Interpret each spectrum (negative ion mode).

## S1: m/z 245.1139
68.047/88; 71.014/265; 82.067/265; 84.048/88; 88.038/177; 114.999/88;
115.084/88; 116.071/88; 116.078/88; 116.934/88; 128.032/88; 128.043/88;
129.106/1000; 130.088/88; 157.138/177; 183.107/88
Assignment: Composition C10H17N2O5-; not identified further. A better scan would help confirm this. Much of the strong signal is not assigned to this ion. RT = 6.6 min

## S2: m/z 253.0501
79.959/157; 124.005/1000; 129.101/78; 192.034/78 C6H10NO4S- (CH3NO2 lost); 208.039/78
Assignment: Likely Glutaurine, NC(CCC(=O)NCCS(=O)(=O)O)C(=O)O (C7H14N2O6S, [M-H]-). Likely class: Carboxylic acids and derivatives. (p = 0.79). RT = 6.6 min.
Ranked candidates for C7H14N2O6S [M-H]-: Glutaurine, NC(CCC(=O)NCCS(=O)(=O)O)C(=O)O, p=79%; other, p=21%

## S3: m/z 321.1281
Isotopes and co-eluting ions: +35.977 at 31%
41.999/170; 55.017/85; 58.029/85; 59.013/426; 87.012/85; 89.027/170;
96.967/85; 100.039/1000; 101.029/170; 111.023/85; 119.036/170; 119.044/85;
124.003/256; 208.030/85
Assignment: By mass alone: 59.013 C2H3O2-, 58.029 C2H4NO-. RT = 6.6 min

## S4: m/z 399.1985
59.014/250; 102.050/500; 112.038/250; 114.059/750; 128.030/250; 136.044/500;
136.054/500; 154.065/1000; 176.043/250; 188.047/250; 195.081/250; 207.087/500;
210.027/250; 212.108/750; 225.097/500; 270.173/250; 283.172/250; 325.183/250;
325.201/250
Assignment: Precursor loses C2H2O3 to 325.201. By mass alone: 59.014 C2H3O2-. RT = 6.6 min

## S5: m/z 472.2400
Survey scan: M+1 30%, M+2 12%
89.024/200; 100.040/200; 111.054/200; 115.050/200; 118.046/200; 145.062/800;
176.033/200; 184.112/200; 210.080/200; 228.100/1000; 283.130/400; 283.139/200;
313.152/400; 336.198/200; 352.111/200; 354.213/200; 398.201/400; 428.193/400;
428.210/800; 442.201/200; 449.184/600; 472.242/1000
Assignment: By mass alone: 115.050 C4H7N2O2-, 100.040 C4H6NO2-, 89.024 C3H5O3-. Possible markers: 89.024 (lactate). RT = 6.6 min

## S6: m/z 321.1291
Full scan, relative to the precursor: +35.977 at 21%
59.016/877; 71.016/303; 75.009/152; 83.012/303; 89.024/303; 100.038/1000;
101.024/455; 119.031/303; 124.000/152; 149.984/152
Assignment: By mass alone: 89.024 C3H5O3-, 75.009 C2H3O3-. Possible markers: 89.024 (lactate). RT = 6.6 min

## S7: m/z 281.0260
64.948/200; 64.957/600; 71.989/200; 74.009/1000; 74.025/200 C2H4NO2-; 79.958/200;
84.041/400; 86.026/1000 C3H4NO2-; 106.980/200 C2H3O3S-; 116.017/600 C4H6NOS-; 118.054/400; 120.009/200;
124.003/600; 128.035/600 C5H6NO3-; 137.036/400 C6H5N2O2-; 151.976/200; 154.069/400 C8H12NS-; 162.018/400
Assignment: Ion formula probably C8H13N2O5S2-. (p = 0.82). RT = 6.6 min

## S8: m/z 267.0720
57.034/53 C3H5O-; 85.032/42; 87.009/1000 C3H3O3-; 129.020/118 C5H5O4-
Assignment: Tentatively deamino-beta-neuraminic acid, O=C(O)C1(O)CC(O)C(O)C(C(O)C(O)CO)O1 (C9H16O9, [M-H]-). (p = 0.63). RT = 6.6 min.
Ranked candidates for C9H16O9 [M-H]-: deamino-beta-neuraminic acid, O=C(O)C1(O)CC(O)C(O)C(C(O)C(O)CO)O1, p=63%; siaX, O=C(O)C(=O)CC(O)C(O)C(O)C(O)C(O)CO, p=18%; other, p=19%

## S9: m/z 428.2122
96.020/500 C3H2N3O-; 114.053/250; 115.047/500; 126.024/250; 145.060/750; 154.060/500;
167.079/250; 173.048/250; 176.041/250; 180.123/500; 195.052/250; 224.139/250 C11H18N3O2-;
251.108/500; 255.183/250 C12H23N4O2-; 256.100/250 C15H14NO3-; 283.130/250 C13H19N2O5-; 312.185/250 C17H22N5O-; 312.200/250;
354.216/500 C16H28N5O4- (C2H2O3 lost); 398.204/500 C17H28N5O6- (CH2O lost); 410.193/250; 428.213/1000 precursor
Assignment: Ion C18H30N5O7-, likely [M-H]- of C18H31N5O7; structure open. A better scan would help confirm this. (p = 0.84). RT = 6.6 min

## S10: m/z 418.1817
54.038/83; 58.029/42 C2H4NO-; 59.015/408; 71.015/42 C3H3O2-; 83.017/125; 89.024/208 C3H5O3-;
100.042/569; 101.022/125; 112.035/42; 119.041/166; 125.037/42 C5H5N2O2-; 142.043/42;
142.054/83; 153.104/83 C8H13N2O-; 160.056/42; 171.005/42 C5H3N2O5-; 179.080/125; 179.089/42;
197.100/1000; 360.039/42; 388.180/42; 418.180/166 precursor
Assignment: Ion C17H28N3O9-, likely [M-H]- of C17H29N3O9; structure open. A better scan would help confirm this. (p = 0.77). RT = 6.6 min.
Ranked candidates for C17H29N3O9 [M-H]-: CC(=O)NC1C(OC(C)C(N)C(=O)N2CCCC2C(=O)O)OC(CO)C(O)C1O (in silico), p=8%; CC(=O)NC1C(OC(C)C(NC(=O)C2CCCN2)C(=O)O)OC(CO)C(O)C1O (in silico), p=5%; other, p=87%

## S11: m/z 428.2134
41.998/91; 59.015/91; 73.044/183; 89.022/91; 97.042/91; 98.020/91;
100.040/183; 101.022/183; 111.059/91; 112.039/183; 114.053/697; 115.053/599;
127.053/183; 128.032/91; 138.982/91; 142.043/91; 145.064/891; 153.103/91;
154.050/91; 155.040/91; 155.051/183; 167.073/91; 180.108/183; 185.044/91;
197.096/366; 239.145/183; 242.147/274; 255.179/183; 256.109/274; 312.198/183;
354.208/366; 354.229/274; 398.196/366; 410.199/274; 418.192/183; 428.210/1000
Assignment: By mass alone: 100.040 C4H6NO2-, 97.042 C4H5N2O-. RT = 6.6 min

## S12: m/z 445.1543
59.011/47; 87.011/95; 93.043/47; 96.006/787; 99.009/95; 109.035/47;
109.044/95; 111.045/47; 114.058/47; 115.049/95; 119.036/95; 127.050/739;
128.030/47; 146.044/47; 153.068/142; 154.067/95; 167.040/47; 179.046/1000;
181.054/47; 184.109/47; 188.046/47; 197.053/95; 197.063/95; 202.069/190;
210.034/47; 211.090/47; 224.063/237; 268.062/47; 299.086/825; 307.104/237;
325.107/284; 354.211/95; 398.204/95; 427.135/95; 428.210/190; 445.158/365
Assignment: Likely metal adduct ion. (p = 0.53). RT = 6.6 min

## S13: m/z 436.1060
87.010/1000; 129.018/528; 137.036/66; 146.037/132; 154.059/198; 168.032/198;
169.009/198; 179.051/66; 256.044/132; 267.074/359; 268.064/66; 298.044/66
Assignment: Precursor loses C6H12O6 to 256.044. By mass alone: 87.010 C3H3O3-. RT = 6.6 min

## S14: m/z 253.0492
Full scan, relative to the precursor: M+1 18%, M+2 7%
61.987/52; 79.957/207; 80.968/52; 100.036/52; 101.022/52; 106.979/104;
124.010/1000; 129.023/104; 155.018/104; 169.037/52; 188.985/104 C6H5O5S- (CH8N2O lost); 191.044/104;
192.030/52; 208.027/156 C6H10NO5S- (CH3NO lost)
Assignment: Likely Glutaurine, NC(CCC(=O)NCCS(=O)(=O)O)C(=O)O (C7H14N2O6S, [M-H]-). (p = 0.80). RT = 6.6 min.
Ranked candidates for C7H14N2O6S [M-H]-: Glutaurine, NC(CCC(=O)NCCS(=O)(=O)O)C(=O)O, p=80%; other, p=20%

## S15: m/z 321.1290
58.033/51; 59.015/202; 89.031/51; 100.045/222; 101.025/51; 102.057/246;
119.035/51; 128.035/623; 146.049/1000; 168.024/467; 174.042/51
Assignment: By mass alone: 128.035 C5H6NO3-, 102.057 C4H8NO2-. RT = 6.6 min

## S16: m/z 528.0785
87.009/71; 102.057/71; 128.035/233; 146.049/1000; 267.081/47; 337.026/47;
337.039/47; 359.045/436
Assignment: By mass alone: 128.035 C5H6NO3-, 102.057 C4H8NO2-, 87.009 C3H3O3-. RT = 6.6 min

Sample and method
Sample origin: Homo sapiens
Mass spectrometer: ABI Sciex 6600 TripleTOF
Study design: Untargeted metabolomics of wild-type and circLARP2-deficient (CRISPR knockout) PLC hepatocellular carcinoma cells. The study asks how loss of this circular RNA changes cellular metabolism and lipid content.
Sample: material: Cultured cells; genotype: wild type; strain: PLC/PRF/5 (PLC) hepatocellular carcinoma cell line; chromatography: HILIC; ACQUITY UPLC BEH Amide (100 x 2.1mm,1.7um)
Dataset: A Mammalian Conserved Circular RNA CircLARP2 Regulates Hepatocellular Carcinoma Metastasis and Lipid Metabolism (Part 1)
